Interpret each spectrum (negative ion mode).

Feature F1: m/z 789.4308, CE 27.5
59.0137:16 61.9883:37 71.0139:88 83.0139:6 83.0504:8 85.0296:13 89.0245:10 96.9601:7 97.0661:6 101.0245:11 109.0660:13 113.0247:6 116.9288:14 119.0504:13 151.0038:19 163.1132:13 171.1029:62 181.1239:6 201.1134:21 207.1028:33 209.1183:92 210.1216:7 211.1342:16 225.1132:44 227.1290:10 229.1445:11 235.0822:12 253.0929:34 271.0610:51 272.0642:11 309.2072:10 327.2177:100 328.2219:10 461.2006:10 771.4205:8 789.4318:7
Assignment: Tentative composition C39H65O16-.
Assigned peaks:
- 789.4318 C39H65O16- precursor
- 771.4205 C39H63O15-
- 327.2177 C18H31O5-
- 309.2072 C18H29O4-
- 271.0610 C15H11O5-
- 253.0929 C9H17O8-
- 235.0822 C9H15O7-
- 229.1445 C12H21O4-
- 227.1290 C12H19O4-
- 225.1132 C12H17O4-
- 211.1342 C12H19O3-
- 209.1183 C12H17O3-
- 207.1028 C12H15O3-
- 201.1134 C10H17O4-
- 181.1239 C11H17O2-
- 171.1029 C9H15O3-
- 163.1132 C11H15O-
- 119.0504 C8H7O-
- 113.0247 C5H5O3-
- 109.0660 C7H9O-
- 101.0245 C4H5O3-
- 97.0661 C6H9O-
- 89.0245 C3H5O3-
- 85.0296 C4H5O2-
- 83.0504 C5H7O-
- 83.0139 C4H3O2-
- 71.0139 C3H3O2-
- 59.0137 C2H3O2-

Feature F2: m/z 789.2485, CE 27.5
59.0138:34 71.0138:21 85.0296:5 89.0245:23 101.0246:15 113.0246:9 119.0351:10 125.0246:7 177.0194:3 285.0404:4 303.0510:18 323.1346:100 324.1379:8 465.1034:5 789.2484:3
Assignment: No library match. Formula: undetermined. Fragments with one fitting formula: 125.0246 C6H5O3-, 119.0351 C4H7O4-, 113.0246 C5H5O3-, 101.0246 C4H5O3-, 89.0245 C3H5O3-, 71.0138 C3H3O2-, 59.0138 C2H3O2-. Possible markers: 89.0245 (lactate).

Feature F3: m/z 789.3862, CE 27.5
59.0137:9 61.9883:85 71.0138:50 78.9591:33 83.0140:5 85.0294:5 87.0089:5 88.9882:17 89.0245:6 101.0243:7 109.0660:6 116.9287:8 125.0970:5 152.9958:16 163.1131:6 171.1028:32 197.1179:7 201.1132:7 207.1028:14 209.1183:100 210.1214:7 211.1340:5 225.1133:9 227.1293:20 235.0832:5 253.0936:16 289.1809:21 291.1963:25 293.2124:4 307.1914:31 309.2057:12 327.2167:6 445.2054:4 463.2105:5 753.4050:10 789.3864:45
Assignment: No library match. Formula: undetermined. Fragments with one fitting formula: 171.1028 C9H15O3-, 163.1131 C11H15O-, 125.0970 C8H13O-, 109.0660 C7H9O-, 101.0243 C4H5O3-, 89.0245 C3H5O3-, 71.0138 C3H3O2-, 59.0137 C2H3O2-.

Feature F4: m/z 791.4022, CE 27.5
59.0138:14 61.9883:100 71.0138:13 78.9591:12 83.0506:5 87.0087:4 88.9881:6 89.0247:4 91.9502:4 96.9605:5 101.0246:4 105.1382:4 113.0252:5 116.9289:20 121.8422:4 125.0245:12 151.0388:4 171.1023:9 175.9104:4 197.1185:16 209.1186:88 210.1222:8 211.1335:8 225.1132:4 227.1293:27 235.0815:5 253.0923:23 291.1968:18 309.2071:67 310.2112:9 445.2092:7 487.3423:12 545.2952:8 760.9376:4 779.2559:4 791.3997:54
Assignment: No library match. Formula: undetermined. Fragments with one fitting formula: 125.0245 C6H5O3-, 71.0138 C3H3O2-, 59.0138 C2H3O2-.

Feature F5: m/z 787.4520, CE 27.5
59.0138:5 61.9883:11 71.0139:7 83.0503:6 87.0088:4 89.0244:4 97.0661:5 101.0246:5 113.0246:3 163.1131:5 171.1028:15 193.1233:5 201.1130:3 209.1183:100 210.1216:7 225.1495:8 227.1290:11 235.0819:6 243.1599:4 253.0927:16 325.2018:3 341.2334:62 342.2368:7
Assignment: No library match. Formula: undetermined. Fragments with one fitting formula: 171.1028 C9H15O3-, 163.1131 C11H15O-, 101.0246 C4H5O3-, 83.0503 C5H7O-, 71.0139 C3H3O2-, 59.0138 C2H3O2-.

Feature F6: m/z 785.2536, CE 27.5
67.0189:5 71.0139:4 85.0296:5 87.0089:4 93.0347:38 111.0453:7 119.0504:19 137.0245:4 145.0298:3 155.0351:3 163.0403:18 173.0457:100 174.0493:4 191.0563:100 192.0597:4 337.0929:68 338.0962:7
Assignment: Tentative composition C35H45O20-.
Assigned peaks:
- 337.0929 C16H17O8-
- 191.0563 C7H11O6-
- 173.0457 C7H9O5-
- 163.0403 C9H7O3-
- 119.0504 C8H7O-
- 111.0453 C6H7O2-
- 93.0347 C6H5O-
- 87.0089 C3H3O3-
- 85.0296 C4H5O2-
- 71.0139 C3H3O2-
- 67.0189 C4H3O-

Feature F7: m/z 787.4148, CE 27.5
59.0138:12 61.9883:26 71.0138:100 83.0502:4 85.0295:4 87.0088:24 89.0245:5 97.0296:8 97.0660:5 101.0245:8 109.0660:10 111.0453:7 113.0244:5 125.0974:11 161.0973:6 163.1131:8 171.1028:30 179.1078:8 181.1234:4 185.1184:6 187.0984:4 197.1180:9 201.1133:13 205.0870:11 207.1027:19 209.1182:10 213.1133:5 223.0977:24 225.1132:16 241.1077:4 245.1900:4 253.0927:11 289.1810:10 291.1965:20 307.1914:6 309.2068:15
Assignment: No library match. Formula: undetermined. Fragments with one fitting formula: 171.1028 C9H15O3-, 163.1131 C11H15O-, 125.0974 C8H13O-, 111.0453 C6H7O2-, 109.0660 C7H9O-, 101.0245 C4H5O3-, 97.0296 C5H5O2-, 89.0245 C3H5O3-, 87.0088 C3H3O3-, 71.0138 C3H3O2-, 59.0138 C2H3O2-.

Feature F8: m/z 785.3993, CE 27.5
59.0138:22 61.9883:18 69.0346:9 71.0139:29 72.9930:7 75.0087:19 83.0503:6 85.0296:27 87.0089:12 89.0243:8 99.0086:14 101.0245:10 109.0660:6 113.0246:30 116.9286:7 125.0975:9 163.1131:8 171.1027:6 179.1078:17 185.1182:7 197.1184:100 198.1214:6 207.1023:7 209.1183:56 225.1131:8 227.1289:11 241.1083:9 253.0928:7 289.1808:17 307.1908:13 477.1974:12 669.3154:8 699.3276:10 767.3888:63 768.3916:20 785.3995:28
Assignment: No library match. Formula: undetermined. Precursor loses H2O to 767.3888. Fragments with one fitting formula: 171.1027 C9H15O3-, 163.1131 C11H15O-, 125.0975 C8H13O-, 113.0246 C5H5O3-, 109.0660 C7H9O-, 101.0245 C4H5O3-, 99.0086 C4H3O3-, 89.0243 C3H5O3-, 87.0089 C3H3O3-, 85.0296 C4H5O2-, 83.0503 C5H7O-, 75.0087 C2H3O3-, 72.9930 C2HO3-, 71.0139 C3H3O2-, 69.0346 C4H5O-, 59.0138 C2H3O2-. Possible markers: 113.0246 (hexuronic acid or hexose fragment).
